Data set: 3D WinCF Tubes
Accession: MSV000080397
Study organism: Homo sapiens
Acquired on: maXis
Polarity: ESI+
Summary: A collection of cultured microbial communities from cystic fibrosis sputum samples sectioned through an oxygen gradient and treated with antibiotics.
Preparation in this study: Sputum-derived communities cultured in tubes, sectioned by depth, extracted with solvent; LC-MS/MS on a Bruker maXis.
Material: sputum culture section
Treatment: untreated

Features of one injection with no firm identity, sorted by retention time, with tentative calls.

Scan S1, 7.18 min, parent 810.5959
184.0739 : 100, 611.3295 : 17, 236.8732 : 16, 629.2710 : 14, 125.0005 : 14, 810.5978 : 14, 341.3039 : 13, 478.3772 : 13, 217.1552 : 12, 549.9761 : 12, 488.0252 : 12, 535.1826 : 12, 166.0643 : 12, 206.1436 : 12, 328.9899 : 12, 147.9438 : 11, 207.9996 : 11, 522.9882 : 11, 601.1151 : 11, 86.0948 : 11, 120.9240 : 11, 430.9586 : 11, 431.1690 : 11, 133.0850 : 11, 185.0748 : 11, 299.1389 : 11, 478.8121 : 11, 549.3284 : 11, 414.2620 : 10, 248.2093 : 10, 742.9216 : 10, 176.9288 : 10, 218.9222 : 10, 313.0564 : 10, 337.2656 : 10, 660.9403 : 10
Likely the lipid PC 38:4 (C46H84NO8P, [M+H]+).

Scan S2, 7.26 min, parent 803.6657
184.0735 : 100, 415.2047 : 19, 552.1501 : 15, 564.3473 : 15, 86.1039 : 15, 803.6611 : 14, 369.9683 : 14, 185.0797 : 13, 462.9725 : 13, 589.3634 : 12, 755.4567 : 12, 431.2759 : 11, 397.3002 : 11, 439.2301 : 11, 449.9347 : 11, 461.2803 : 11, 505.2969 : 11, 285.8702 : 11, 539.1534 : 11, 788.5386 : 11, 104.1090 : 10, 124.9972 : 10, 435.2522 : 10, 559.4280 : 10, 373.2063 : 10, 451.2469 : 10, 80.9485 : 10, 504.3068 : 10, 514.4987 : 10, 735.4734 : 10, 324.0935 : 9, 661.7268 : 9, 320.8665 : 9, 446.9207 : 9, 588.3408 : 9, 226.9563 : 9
Likely the lipid SM 40:0;O4 (C45H93N2O8P, [M+H-H2O]+).

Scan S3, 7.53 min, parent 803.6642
184.0719 : 100, 185.0816 : 27, 104.1049 : 12, 149.1429 : 10, 274.1028 : 10 C8H21NO7P+, 661.6196 : 10, 275.1371 : 9, 448.1487 : 9, 109.1002 : 9 C8H13+, 184.1041 : 9, 199.1765 : 9, 186.0735 : 9, 146.9877 : 8, 422.9651 : 8, 595.2318 : 8, 803.6594 : 8 precursor, 541.4036 : 8, 619.5743 : 8, 495.8196 : 8, 602.5043 : 8, 150.1375 : 7, 247.2423 : 7 C18H31+, 602.7629 : 7, 661.5327 : 7, 763.3725 : 7, 417.1554 : 7, 361.9561 : 7, 438.8511 : 7, 246.1089 : 7 C7H21NO6P+, 620.5485 : 7, 679.2219 : 7, 526.2750 : 6, 549.5562 : 6 C37H73O2+, 601.5435 : 6, 657.5864 : 6, 399.0615 : 6
Likely the lipid SM 40:0;O4 (C45H93N2O8P, [M+H-H2O]+). Estimated probability 0.74.

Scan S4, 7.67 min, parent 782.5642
184.0729 : 100, 146.9828 : 23 C4H4O4P+, 542.4937 : 10, 599.5625 : 10, 780.5452 : 8, 344.1780 : 8, 87.0992 : 8, 726.5715 : 7, 599.4953 : 7, 725.6355 : 7, 183.2022 : 7, 782.5662 : 7 precursor, 535.1772 : 6, 593.4142 : 6, 119.0881 : 6, 279.1478 : 6, 601.5724 : 6 C37H77O5+, 86.0965 : 6 C5H12N+, 723.5298 : 6, 474.7314 : 6, 95.0828 : 6, 352.9102 : 6, 623.4991 : 6, 577.4912 : 6, 356.2903 : 5 C22H39NNaO+, 486.0110 : 5, 720.7762 : 5, 397.3477 : 5 C28H45O+, 576.5153 : 5, 215.0859 : 5 C17H11+, 578.5073 : 5, 598.5601 : 5, 597.8533 : 5, 601.4798 : 5 C36H66NaO5+, 135.8486 : 5, 376.0032 : 5
Best ion formula, uncertain: C42H82NNaO8P+. Class: Glycerophospholipids. Estimated probability 0.66.

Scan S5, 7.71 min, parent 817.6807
184.0747 : 100, 632.8809 : 14, 563.1439 : 12, 633.5635 : 11, 184.1722 : 11, 226.9533 : 11, 292.1287 : 11 C12H23NO5P+, 194.1920 : 11, 264.2658 : 11 C18H34N+, 302.8288 : 11, 799.6694 : 11 C46H92N2O6P+ (H2O lost), 135.0112 : 10, 297.0177 : 10, 762.4502 : 10, 357.8795 : 10, 366.1434 : 10, 560.4207 : 10, 597.4794 : 9, 604.6141 : 9, 598.6413 : 9, 760.4645 : 9, 187.0918 : 8, 307.1160 : 8, 665.0345 : 8, 619.1193 : 8, 725.5396 : 8, 288.9235 : 8, 758.5745 : 8, 282.2887 : 8, 640.5151 : 8, 675.5178 : 8, 131.0676 : 7, 214.1018 : 7, 461.2762 : 7, 314.9830 : 7, 404.8363 : 7
Tentatively the lipid PC O-38:2 (C46H90NO7P, [M+NH4]+). Estimated probability 0.69.

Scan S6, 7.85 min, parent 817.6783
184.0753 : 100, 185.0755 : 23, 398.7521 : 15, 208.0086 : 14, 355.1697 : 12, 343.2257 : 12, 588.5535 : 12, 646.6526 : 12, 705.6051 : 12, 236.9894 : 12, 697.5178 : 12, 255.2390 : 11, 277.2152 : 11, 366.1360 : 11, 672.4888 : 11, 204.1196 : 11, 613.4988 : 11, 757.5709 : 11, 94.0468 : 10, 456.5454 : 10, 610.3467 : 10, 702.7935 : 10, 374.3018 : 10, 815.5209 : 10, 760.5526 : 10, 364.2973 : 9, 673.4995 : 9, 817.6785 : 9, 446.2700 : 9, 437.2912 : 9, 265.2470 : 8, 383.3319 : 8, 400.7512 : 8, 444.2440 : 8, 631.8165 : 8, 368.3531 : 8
Tentatively the lipid PC O-38:2 (C46H90NO7P, [M+NH4]+).

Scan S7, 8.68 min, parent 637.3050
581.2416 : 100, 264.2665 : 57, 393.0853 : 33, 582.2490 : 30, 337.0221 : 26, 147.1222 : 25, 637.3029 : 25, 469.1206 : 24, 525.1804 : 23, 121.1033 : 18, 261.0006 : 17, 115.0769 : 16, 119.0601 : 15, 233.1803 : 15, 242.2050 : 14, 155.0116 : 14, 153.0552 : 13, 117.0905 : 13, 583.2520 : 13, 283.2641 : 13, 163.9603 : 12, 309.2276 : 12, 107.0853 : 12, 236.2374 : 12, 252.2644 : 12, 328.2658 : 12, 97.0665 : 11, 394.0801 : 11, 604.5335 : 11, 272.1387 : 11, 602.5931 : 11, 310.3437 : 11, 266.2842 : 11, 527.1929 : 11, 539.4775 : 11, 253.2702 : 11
Losses from the precursor: C4H8 to 581.2416. Small ions: 147.1222 C5H15N4O+, 107.0853 C8H11+.

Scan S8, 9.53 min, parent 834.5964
184.0729 : 100, 834.5917 : 18 precursor, 185.0748 : 16, 265.2763 : 12, 832.5953 : 11, 651.5310 : 11, 649.5141 : 8, 264.2574 : 8, 383.1765 : 8, 747.4965 : 7 C43H72O8P+ (C5H13N lost), 284.0138 : 7, 177.1008 : 7, 467.3548 : 7, 496.3959 : 7 C29H54NO5+, 48.9375 : 6, 268.0061 : 6, 489.1107 : 6, 577.5334 : 6, 771.4736 : 6, 534.2405 : 6, 653.5817 : 6, 830.6915 : 6, 256.9624 : 6, 311.2513 : 6, 531.5560 : 6, 89.0582 : 6, 265.9988 : 6, 478.3209 : 6, 773.5189 : 6, 262.9471 : 6, 607.5462 : 6 C42H71O2+, 773.6122 : 6, 830.5781 : 6, 118.0752 : 6, 776.6229 : 6, 146.9852 : 6
Likely the lipid PC 40:6 (C48H84NO8P, [M+H]+). Estimated probability 0.74.

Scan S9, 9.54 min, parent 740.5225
184.0725 : 100, 603.5360 : 82 C39H71O4+, 185.0783 : 54, 601.5182 : 46 C39H69O4+, 599.4980 : 34 C39H67O4+, 186.0764 : 25, 559.4843 : 24, 736.5703 : 20, 263.2308 : 19, 164.0074 : 17, 681.4873 : 17 C39H70O7P+ (C2H5NO lost), 578.5179 : 17, 558.5287 : 16, 604.5349 : 14, 145.9967 : 13, 551.5031 : 13 C35H67O4+, 146.9842 : 13 C4H4O4P+, 104.1030 : 13, 87.1012 : 12, 100.0841 : 12, 556.5016 : 12, 737.5731 : 12, 557.5110 : 11 C34H69O5+, 682.4857 : 11, 401.1575 : 11, 149.0970 : 11, 547.1085 : 11, 262.2094 : 10, 337.2823 : 10, 598.4961 : 10 C35H69NO4P+, 605.5488 : 10 C39H73O4+, 738.5652 : 10, 307.2836 : 10, 413.2627 : 10 C19H42O7P+, 442.5406 : 10, 623.5051 : 10
Best ion formula, uncertain: C41H75NO8P+. Class: Glycerophospholipids. Estimated probability 0.85.

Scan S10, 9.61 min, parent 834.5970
184.0730 : 100, 773.5072 : 26, 832.5819 : 16, 649.5135 : 14, 650.5198 : 14 C39H73NO4P+, 774.5151 : 13, 772.4844 : 13, 832.7163 : 12, 146.9819 : 11, 125.0008 : 10 C2H6O4P+, 648.4922 : 10 C35H71NO7P+, 283.0244 : 10, 830.5728 : 10, 627.5318 : 9 C41H71O4+, 652.5256 : 9, 200.1432 : 9 C14H18N+, 659.5978 : 9 C43H79O4+, 86.1078 : 9, 401.3410 : 9 C27H45O2+, 580.4899 : 9 C35H66NO5+, 775.5164 : 9, 565.5912 : 8 C38H77O2+, 534.5167 : 8, 106.0614 : 8, 663.4835 : 8, 747.4896 : 8 C43H72O8P+ (C5H13N lost), 133.0828 : 8, 429.2277 : 8, 763.4895 : 8, 167.0728 : 7, 123.1177 : 7 C9H15+, 163.1444 : 7, 648.5506 : 7, 489.2386 : 7, 647.5146 : 7 C40H72O4P+, 774.5974 : 7
Likely the lipid PC 40:6 (C48H84NO8P, [M+H]+). Estimated probability 0.80.

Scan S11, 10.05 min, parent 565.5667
282.2801 : 100 C18H36NO+, 310.3111 : 96 C20H40NO+, 425.4028 : 43, 311.3125 : 32, 283.2838 : 28, 299.3043 : 24 C18H39N2O+, 327.3379 : 24 C20H43N2O+, 281.2968 : 20, 426.4017 : 18, 309.3248 : 17 C20H41N2+, 373.3109 : 14, 95.0850 : 14 C7H11+, 310.3720 : 13, 137.1333 : 13 C10H17+, 155.0130 : 12, 394.4085 : 12, 135.0762 : 12, 284.3078 : 12, 562.5341 : 12, 216.0584 : 12, 240.2755 : 12, 521.2856 : 12, 215.1798 : 12 C16H23+, 130.1615 : 11, 255.2077 : 11, 264.2674 : 11 C18H34N+, 525.3602 : 11, 249.0622 : 11, 137.0925 : 11, 300.3136 : 11, 146.1098 : 10, 499.3061 : 10, 544.4388 : 10, 124.9375 : 10, 230.1152 : 10, 254.2813 : 10 C17H36N+
Best ion formula, uncertain: C36H73N2O2+. Estimated probability 0.57.
Candidates for C36H72N2O2 [M+H]+, with the chance of each: 0.29 N-[2-(hexadecanoylamino)ethyl]octadecanamide, CCCCCCCCCCCCCCCCCC(=O)NCCNC(=O)CCCCCCCCCCCCCCC | 0.07 N-[4-(hexadecanoylamino)butyl]hexadecanamide, CCCCCCCCCCCCCCCC(=O)NCCCCNC(=O)CCCCCCCCCCCCCCC | 0.64 none of these

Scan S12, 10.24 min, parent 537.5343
282.2787 : 100 C18H36NO+, 281.2946 : 36 C18H37N2+, 299.3069 : 30 C18H39N2O+, 283.2814 : 29, 264.2638 : 14, 265.2801 : 14, 535.3937 : 13, 271.2764 : 11, 191.1760 : 10 C9H23N2O2+, 282.1350 : 10, 197.1338 : 10, 242.2881 : 9, 269.0677 : 9, 333.3559 : 9, 95.0847 : 9 C7H11+, 199.9375 : 9, 212.1197 : 9, 125.0705 : 9 C6H9N2O+, 309.3320 : 9, 155.1029 : 9, 104.9157 : 8, 115.0726 : 8, 310.3011 : 8, 311.2937 : 8 C20H39O2+, 195.1210 : 8, 254.0841 : 8, 271.3190 : 8, 118.0901 : 8, 171.9378 : 8, 182.1115 : 8, 476.5654 : 8, 82.9369 : 8, 143.1165 : 8 C7H15N2O+, 213.1226 : 8, 257.2658 : 8, 115.9676 : 7
Ion C34H69N2O2+, likely [M+H]+ of C34H68N2O2; structure open. This scan alone may not settle the call. Estimated probability 0.91.
Candidates for C34H68N2O2 [M+H]+, with the chance of each: 0.32 N-[2-(hexadecanoylamino)ethyl]hexadecanamide, CCCCCCCCCCCCCCCC(=O)NCCNC(=O)CCCCCCCCCCCCCCC | 0.68 none of these

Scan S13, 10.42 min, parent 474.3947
120.0807 : 100 C8H10N+, 166.0872 : 30, 208.1326 : 13 C12H18NO2+, 121.0862 : 7, 208.1870 : 6, 307.1135 : 6, 426.3830 : 6, 167.1064 : 6 C10H15O2+, 252.0517 : 5, 96.0840 : 5, 103.0533 : 5 C8H7+, 185.1513 : 5, 121.9077 : 5, 233.2258 : 5 C17H29+, 167.0876 : 5, 388.3465 : 5, 192.1316 : 5, 109.1047 : 5, 153.0521 : 5, 471.3393 : 5, 257.1743 : 4, 179.1786 : 4 C13H23+, 281.2685 : 4, 131.0499 : 4 C9H7O+, 386.3434 : 4, 150.1283 : 4, 267.2717 : 4, 306.1667 : 4, 472.3254 : 4, 471.4774 : 3, 472.3757 : 3, 97.1019 : 3, 378.1895 : 3
Composition C30H52NO3+; not identified further. This scan alone may not settle the call. Estimated probability 0.95.

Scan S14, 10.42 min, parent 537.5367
282.2789 : 100 C18H36NO+, 299.3053 : 23 C18H39N2O+, 281.2927 : 22 C18H37N2+, 283.2834 : 14, 254.2857 : 7, 264.2653 : 7, 307.1098 : 7, 363.1736 : 6, 268.1727 : 6, 202.1819 : 5, 210.1044 : 5, 300.3087 : 5, 281.1819 : 5, 240.2696 : 5 C16H34N+, 90.9745 : 5, 253.2776 : 4, 268.2558 : 4, 534.4484 : 4, 107.0917 : 4, 215.1450 : 4, 109.0279 : 4 C6H5O2+, 236.2317 : 4, 310.3047 : 4, 242.8493 : 4, 251.0460 : 4, 132.0782 : 4, 105.0343 : 4, 309.3331 : 4, 132.1056 : 4, 224.2311 : 4, 313.1873 : 4, 328.3637 : 4, 419.2286 : 4, 151.0406 : 4, 198.9724 : 4, 407.0604 : 4
[M+H]+ of C34H68N2O2; a weak lead is N-[2-(hexadecanoylamino)ethyl]hexadecanamide, CCCCCCCCCCCCCCCC(=O)NCCNC(=O)CCCCCCCCCCCCCCC or something close to it. This scan alone may not settle the call. Estimated probability 0.50.
Candidates for C34H68N2O2 [M+H]+, with the chance of each: 0.32 N-[2-(hexadecanoylamino)ethyl]hexadecanamide, CCCCCCCCCCCCCCCC(=O)NCCNC(=O)CCCCCCCCCCCCCCC | 0.68 none of these

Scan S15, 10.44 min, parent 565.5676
282.2804 : 100 C18H36NO+, 310.3124 : 85, 299.3057 : 23 C18H39N2O+, 283.2840 : 21, 327.3368 : 21 C20H43N2O+, 281.2950 : 20 C18H37N2+, 311.3132 : 18, 309.3278 : 13 C20H41N2+, 284.2827 : 7, 300.3061 : 7, 565.5627 : 6 precursor, 328.3383 : 5
[M+H]+ of C36H72N2O2; probably N-[2-(hexadecanoylamino)ethyl]octadecanamide, CCCCCCCCCCCCCCCCCC(=O)NCCNC(=O)CCCCCCCCCCCCCCC or a near isomer. Estimated probability 0.72.
Candidates for C36H72N2O2 [M+H]+, with the chance of each: 0.72 N-[2-(hexadecanoylamino)ethyl]octadecanamide, CCCCCCCCCCCCCCCCCC(=O)NCCNC(=O)CCCCCCCCCCCCCCC | 0.28 none of these

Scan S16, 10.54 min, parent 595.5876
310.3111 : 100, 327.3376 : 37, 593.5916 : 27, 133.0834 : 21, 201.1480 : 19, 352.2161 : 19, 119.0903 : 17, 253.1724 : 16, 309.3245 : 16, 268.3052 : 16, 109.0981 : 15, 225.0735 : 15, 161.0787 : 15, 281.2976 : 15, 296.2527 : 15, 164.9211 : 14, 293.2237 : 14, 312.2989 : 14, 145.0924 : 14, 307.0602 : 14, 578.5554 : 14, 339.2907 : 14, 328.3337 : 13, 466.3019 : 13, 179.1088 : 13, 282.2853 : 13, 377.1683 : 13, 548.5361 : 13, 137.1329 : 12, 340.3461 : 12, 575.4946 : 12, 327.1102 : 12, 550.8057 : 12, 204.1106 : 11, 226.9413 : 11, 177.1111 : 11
Small ions: 137.1329 C10H17+.
